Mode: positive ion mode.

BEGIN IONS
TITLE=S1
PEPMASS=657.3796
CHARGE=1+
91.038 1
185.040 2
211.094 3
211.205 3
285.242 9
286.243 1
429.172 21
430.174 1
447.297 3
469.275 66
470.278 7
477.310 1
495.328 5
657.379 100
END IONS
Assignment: No confident match or formula. Elutes at 9.7 min.

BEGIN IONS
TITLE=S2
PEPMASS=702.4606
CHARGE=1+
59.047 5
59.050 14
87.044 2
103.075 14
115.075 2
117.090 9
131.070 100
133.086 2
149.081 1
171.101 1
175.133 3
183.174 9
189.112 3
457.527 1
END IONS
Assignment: C33H68NO14+; most likely C33H64O14 as [M+NH4]+. No structure assigned. (p = 0.88). Elutes at 8.6 min.
Assigned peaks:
- m/z 183.174 C12H23O+
- m/z 131.070 C6H11O3+
- m/z 117.090 C6H13O2+
- m/z 103.075 C5H11O2+
- m/z 59.050 C3H7O+

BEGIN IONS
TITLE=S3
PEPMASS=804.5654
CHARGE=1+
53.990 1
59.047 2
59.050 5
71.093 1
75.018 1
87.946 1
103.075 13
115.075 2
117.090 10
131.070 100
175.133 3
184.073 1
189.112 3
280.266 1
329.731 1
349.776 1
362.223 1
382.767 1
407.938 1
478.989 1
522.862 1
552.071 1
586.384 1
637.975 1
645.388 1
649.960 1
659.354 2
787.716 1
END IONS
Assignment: C39H82NO15+; most likely C39H78O15 as [M+NH4]+. No structure assigned. (p = 0.75). Elutes at 9.3 min.
Structure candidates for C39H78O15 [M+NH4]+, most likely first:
- CC(O)COC(C)COC(C)COC(C)COC(C)COC(C)COC(C)COC(C)COC(C)COC(C)COC(C)COC(C)COC(C)C(=O)O (in silico) 0.07
- CC(O)COC(C)COC(C)COC(C)COC(C)COC(C)COC(C)COC(C)COC(C)COC(C)COC(C)COC(C)COCCC(=O)O 0.06
- none of these 0.87
Assigned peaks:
- m/z 131.070 C6H11O3+
- m/z 117.090 C6H13O2+
- m/z 103.075 C5H11O2+
- m/z 59.050 C3H7O+

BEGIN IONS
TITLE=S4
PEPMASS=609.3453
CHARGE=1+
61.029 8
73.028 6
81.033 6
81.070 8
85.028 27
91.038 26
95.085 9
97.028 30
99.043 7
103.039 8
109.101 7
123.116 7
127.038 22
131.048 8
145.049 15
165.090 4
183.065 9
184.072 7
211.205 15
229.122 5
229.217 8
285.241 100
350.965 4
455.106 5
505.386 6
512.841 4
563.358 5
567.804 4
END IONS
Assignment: Tentative formulas, best first: C29H53O13+ (score 0.62, explains 96%). Top candidate: [M+H]+ of C29H52O13. Assuming C29H53O13+: peaks explained: 285.241 C17H33O3+, 229.122 C15H17O2+, 211.205 C14H27O+, 183.065 C9H11O4+, 165.090 C10H13O2+, 145.049 C6H9O4+, 131.048 C9H7O+, 127.038 C6H7O3+, 123.116 C9H15+, 109.101 C8H13+, 103.039 C4H7O3+, 99.043 C5H7O2+, 97.028 C5H5O2+, 95.085 C7H11+, 91.038 C3H7O3+, 85.028 C4H5O2+, 81.070 C6H9+, 81.033 C5H5O+, 73.028 C3H5O2+, 61.029 C2H5O2+. Mass differences fit C12H20O10 to 285.241. Elutes at 8.4 min.

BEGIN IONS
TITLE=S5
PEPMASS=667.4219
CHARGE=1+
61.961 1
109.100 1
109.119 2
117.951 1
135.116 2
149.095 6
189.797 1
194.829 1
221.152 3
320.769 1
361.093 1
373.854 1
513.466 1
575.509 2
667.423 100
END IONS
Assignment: Best ion formula, uncertain: C31H64NaO13+. This ion alone may not settle the call. Elutes at 6.7 min.

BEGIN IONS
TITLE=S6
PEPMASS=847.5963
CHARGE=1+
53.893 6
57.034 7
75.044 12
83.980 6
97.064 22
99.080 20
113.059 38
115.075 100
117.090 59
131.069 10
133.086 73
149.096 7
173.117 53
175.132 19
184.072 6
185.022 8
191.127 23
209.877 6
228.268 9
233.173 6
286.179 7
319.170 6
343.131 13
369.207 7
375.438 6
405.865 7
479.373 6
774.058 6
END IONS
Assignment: Best ion formula, uncertain: C42H87O16+. This ion alone may not settle the call. (p = 0.67). Elutes at 8.8 min.
Assigned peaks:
- m/z 233.173 C12H25O4+
- m/z 191.127 C9H19O4+
- m/z 175.132 C9H19O3+
- m/z 173.117 C9H17O3+
- m/z 149.096 C10H13O+
- m/z 133.086 C6H13O3+
- m/z 131.069 C6H11O3+
- m/z 117.090 C6H13O2+
- m/z 115.075 C6H11O2+
- m/z 113.059 C6H9O2+
- m/z 99.080 C6H11O+
- m/z 97.064 C6H9O+
- m/z 75.044 C3H7O2+
- m/z 57.034 C3H5O+

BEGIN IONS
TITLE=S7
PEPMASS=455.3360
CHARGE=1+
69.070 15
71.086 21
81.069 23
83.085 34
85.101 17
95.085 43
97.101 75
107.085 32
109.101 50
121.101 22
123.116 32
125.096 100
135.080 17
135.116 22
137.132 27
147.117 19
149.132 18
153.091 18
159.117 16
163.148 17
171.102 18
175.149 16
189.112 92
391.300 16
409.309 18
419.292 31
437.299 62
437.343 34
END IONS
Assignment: Tentative formulas, best first: C26H47O6+ (score 0.45, explains 73%). Low-mass fragments fit 163.148 C12H19+, 159.117 C12H15+, 153.091 C9H13O2+, 149.132 C11H17+, 147.117 C11H15+, 137.132 C10H17+, 135.116 C10H15+, 135.080 C9H11O+, 125.096 C8H13O+, 123.116 C9H15+, 121.101 C9H13+, 109.101 C8H13+, 107.085 C8H11+, 97.101 C7H13+, 95.085 C7H11+, 85.101 C6H13+, 83.085 C6H11+, 81.069 C6H9+. Elutes at 9.7 min.

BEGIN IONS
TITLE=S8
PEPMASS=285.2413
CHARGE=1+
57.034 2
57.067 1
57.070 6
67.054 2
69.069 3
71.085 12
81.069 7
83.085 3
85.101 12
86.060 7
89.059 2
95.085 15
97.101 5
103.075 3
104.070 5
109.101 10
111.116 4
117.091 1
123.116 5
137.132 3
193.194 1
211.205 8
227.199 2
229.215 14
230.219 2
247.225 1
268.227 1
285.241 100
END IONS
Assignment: Tentatively the lipid MG 14:0 (C17H34O4, [M+H-H2O]+). (p = 0.65). Elutes at 9.1 min.
Assigned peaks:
- m/z 285.241 precursor
- m/z 247.225 C14H31O3+ loss of C3H2
- m/z 229.215 C14H29O2+ loss of C3H4O
- m/z 227.199 C14H27O2+ loss of C3H6O
- m/z 211.205 C14H27O+ loss of C3H6O2
- m/z 193.194 C14H25+ loss of C3H8O3
- m/z 137.132 C10H17+
- m/z 123.116 C9H15+
- m/z 117.091 C6H13O2+
- m/z 111.116 C8H15+
- m/z 109.101 C8H13+
- m/z 103.075 C5H11O2+
- m/z 97.101 C7H13+
- m/z 95.085 C7H11+
- m/z 85.101 C6H13+
- m/z 83.085 C6H11+
- m/z 81.069 C6H9+
- m/z 71.085 C5H11+
- m/z 69.069 C5H9+
- m/z 67.054 C5H7+
- m/z 57.070 C4H9+
- m/z 57.034 C3H5O+

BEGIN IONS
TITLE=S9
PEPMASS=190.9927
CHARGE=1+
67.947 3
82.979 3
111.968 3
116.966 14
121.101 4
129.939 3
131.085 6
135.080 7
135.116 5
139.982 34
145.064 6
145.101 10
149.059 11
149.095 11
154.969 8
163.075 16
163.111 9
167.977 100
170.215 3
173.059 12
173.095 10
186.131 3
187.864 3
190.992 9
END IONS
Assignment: Reads as inorganic or metal-containing ion. (p = 0.80). Elutes at 15.0 min.

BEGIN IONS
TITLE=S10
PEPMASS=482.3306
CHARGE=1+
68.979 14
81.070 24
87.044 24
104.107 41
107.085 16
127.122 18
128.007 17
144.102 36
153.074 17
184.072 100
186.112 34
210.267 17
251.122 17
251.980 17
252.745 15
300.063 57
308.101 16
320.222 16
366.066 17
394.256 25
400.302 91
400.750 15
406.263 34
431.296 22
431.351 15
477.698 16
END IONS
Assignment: Low-mass fragments fit 107.085 C8H11+, 104.107 C5H14NO+, 87.044 C4H7O2+, 81.070 C6H9+. Commonly read as 104.107 (choline), though other structures fit. Elutes at 9.1 min.

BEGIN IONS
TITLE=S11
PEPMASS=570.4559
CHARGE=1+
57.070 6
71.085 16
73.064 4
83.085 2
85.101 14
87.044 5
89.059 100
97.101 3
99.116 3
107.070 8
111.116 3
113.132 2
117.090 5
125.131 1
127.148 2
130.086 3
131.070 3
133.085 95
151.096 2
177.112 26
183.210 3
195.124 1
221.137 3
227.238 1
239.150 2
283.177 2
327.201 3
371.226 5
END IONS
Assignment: [M+NH4]+ of C29H60O9; a weak lead is CCCCCCCCCCCCCOCCOCCOCCOCCOCCOCCOCCOCCO or something close to it. Class: Organooxygen compounds. (p = 0.52). Elutes at 11.4 min.
Structure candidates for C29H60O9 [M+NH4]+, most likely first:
- CCCCCCCCCCCCCOCCOCCOCCOCCOCCOCCOCCOCCO 0.32
- CC(C)CCCCCCCCCCOCCOCCOCCOCCOCCOCCOCCOCCO 0.10
- none of these 0.58
Assigned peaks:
- m/z 371.226 C16H35O9+
- m/z 177.112 C8H17O4+
- m/z 133.085 C6H13O3+
- m/z 117.090 C6H13O2+
- m/z 107.070 C4H11O3+
- m/z 89.059 C4H9O2+
- m/z 87.044 C4H7O2+
- m/z 85.101 C6H13+
- m/z 71.085 C5H11+
- m/z 57.070 C4H9+

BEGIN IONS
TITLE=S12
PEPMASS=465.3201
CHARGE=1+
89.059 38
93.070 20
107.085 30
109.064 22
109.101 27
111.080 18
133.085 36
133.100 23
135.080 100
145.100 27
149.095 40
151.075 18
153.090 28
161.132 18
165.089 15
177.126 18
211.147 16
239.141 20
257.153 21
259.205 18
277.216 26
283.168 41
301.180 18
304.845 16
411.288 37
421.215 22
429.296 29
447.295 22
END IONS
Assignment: [M+H]+ of C27H44O6; best candidate, uncertain: Ecdysone, CC(C(O)CCC(C)(C)O)C1CCC2(O)C3=CC(=O)C4CC(O)C(O)CC4(C)C3CCC12C. Class: Steroids and steroid derivatives. (p = 0.58). Elutes at 6.6 min.
Structure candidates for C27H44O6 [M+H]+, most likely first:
- Ecdysone, CC(C(O)CCC(C)(C)O)C1CCC2(O)C3=CC(=O)C4CC(O)C(O)CC4(C)C3CCC12C 0.58
- CC(C(O)CCC(C)(C)O)C1CCC2(O)C3=CC(=O)C4(O)CC(O)CCC4(C)C3CCC12C 0.05
- none of these 0.37
Assigned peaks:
- m/z 411.288 C27H39O3+ loss of 3 H2O
- m/z 277.216 C18H29O2+
- m/z 259.205 C18H27O+
- m/z 239.141 C17H19O+
- m/z 211.147 C16H19+
- m/z 177.126 C12H17O+
- m/z 161.132 C12H17+
- m/z 153.090 C9H13O2+
- m/z 151.075 C9H11O2+
- m/z 149.095 C10H13O+
- m/z 145.100 C11H13+
- m/z 135.080 C9H11O+
- m/z 133.100 C10H13+
- m/z 111.080 C7H11O+
- m/z 109.101 C8H13+
- m/z 109.064 C7H9O+
- m/z 107.085 C8H11+
- m/z 93.070 C7H9+

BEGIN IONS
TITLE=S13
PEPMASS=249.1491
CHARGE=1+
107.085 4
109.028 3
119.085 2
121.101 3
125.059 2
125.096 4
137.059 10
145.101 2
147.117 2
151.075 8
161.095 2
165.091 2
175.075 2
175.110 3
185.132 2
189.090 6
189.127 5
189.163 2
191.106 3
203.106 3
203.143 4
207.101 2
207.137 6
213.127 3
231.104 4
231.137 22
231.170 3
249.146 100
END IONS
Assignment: Mass differences fit H2O to 231.137, 2 H2O to 213.127, CH2O2 to 203.143, C2H6O to 203.106. Low-mass fragments fit 165.091 C10H13O2+, 151.075 C9H11O2+, 147.117 C11H15+, 145.101 C11H13+, 125.096 C8H13O+, 125.059 C7H9O2+, 121.101 C9H13+, 119.085 C9H11+, 109.028 C6H5O2+, 107.085 C8H11+. Elutes at 6.8 min.

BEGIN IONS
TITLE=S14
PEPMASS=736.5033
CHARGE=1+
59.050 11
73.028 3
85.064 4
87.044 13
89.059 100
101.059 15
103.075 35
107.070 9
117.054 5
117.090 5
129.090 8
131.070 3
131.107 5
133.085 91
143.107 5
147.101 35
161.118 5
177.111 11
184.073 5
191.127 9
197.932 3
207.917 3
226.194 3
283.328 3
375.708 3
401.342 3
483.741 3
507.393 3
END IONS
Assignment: Low-mass fragments fit 147.101 C7H15O3+, 133.085 C6H13O3+, 131.107 C7H15O2+, 129.090 C7H13O2+, 117.054 C5H9O3+, 107.070 C4H11O3+, 103.075 C5H11O2+, 101.059 C5H9O2+, 89.059 C4H9O2+, 87.044 C4H7O2+, 59.050 C3H7O+. Commonly read as 133.085 (polyethylene glycol unit), 89.059 (polyethylene glycol unit), though other structures fit. Elutes at 6.4 min.

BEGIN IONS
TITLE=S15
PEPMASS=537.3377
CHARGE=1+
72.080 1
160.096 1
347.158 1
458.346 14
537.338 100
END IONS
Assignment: Ion formula C28H50NaO8+; adduct and structure open. This ion alone may not settle the call. Elutes at 9.5 min.

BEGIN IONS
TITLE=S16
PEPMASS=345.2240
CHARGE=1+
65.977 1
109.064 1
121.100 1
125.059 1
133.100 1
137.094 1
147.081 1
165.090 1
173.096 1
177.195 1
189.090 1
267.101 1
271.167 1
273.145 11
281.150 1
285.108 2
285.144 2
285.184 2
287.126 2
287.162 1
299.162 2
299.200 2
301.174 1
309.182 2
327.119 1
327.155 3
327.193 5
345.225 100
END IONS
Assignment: Low-mass fragments fit 133.100 C10H13+, 121.100 C9H13+. Elutes at 6.7 min.

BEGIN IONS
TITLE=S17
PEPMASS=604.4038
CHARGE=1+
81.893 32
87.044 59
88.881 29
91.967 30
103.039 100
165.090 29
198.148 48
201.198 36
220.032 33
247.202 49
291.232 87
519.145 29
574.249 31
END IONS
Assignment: Best ion formula, uncertain: C31H58NO10+. Elutes at 9.9 min.

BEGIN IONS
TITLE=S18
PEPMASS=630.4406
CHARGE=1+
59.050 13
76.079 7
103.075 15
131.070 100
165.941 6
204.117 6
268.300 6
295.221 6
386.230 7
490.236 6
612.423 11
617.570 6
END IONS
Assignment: C30H64NO12+; most likely C30H60O12 as [M+NH4]+. No structure assigned. This scan alone may not settle the call. (p = 0.90). Elutes at 8.3 min.
Structure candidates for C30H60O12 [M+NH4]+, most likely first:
- CC(O)COC(C)COC(C)COC(C)COC(C)COC(C)COC(C)COC(C)COC(C)COC(C)C(=O)O (in silico) 0.08
- CC(O)COC(C)COC(C)COC(C)COC(C)COC(C)COC(C)COC(C)COC(C)COCCC(=O)O 0.05
- none of these 0.87
Assigned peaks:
- m/z 131.070 C6H11O3+
- m/z 103.075 C5H11O2+
- m/z 59.050 C3H7O+

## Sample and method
Source given for the study: environmental samples
Instrument: LTQ Orbitrap Elite
Study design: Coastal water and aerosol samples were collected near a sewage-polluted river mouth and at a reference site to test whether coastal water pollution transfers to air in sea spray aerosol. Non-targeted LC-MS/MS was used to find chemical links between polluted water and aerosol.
Run details: material: sea spray aerosol on filter
Title: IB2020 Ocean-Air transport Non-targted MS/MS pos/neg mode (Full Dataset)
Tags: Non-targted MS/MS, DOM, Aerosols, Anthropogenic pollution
